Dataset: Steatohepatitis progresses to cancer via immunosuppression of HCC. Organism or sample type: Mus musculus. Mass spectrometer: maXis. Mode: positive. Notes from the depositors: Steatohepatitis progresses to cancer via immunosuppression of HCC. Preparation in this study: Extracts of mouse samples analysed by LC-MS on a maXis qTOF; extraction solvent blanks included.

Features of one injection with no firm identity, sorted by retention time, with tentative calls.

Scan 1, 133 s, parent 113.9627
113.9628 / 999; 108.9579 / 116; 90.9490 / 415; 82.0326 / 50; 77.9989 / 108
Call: Probably not a sample metabolite as such: iron adduct ion, FeC2H4NO+. A better scan would help confirm this. Estimated probability 0.94.

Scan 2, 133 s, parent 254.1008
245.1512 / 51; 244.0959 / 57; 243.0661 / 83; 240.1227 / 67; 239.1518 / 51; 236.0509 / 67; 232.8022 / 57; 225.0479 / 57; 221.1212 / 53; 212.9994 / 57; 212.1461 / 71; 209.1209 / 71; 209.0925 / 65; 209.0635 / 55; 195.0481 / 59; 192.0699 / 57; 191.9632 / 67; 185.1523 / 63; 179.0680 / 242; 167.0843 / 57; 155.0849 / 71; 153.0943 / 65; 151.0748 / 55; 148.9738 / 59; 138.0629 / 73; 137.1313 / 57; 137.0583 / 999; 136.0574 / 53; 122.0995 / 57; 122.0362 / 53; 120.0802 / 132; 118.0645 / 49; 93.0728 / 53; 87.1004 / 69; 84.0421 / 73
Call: Peaks explained: 179.0680 C10H11O3+, 151.0748 C9H11O2+, 137.0583 C8H9O2+, 120.0802 C8H10N+. Best ion formula, uncertain: C12H16NO5+. Estimated probability 0.66.

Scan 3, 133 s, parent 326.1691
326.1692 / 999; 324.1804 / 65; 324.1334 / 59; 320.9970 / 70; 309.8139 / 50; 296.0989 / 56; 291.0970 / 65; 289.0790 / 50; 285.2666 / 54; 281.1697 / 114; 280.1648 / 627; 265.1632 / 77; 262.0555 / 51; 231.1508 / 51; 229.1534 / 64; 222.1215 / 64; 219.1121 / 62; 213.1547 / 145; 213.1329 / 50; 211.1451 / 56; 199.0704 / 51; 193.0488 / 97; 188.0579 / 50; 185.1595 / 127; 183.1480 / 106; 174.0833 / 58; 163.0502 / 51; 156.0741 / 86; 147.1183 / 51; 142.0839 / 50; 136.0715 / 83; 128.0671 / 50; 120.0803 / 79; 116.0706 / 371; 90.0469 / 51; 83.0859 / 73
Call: Tentative formulas, best first: C15H24N3O5+ 0.64. If right, neutral C15H23N3O5, [M+H]+. If C15H24N3O5+: main product ions: 280.1648 C14H22N3O3+, 193.0488 C10H9O4+, 183.1480 C10H19N2O+, 156.0741 C6H10N3O2+, 136.0715 C3H10N3O3+, 116.0706 C5H10NO2+.
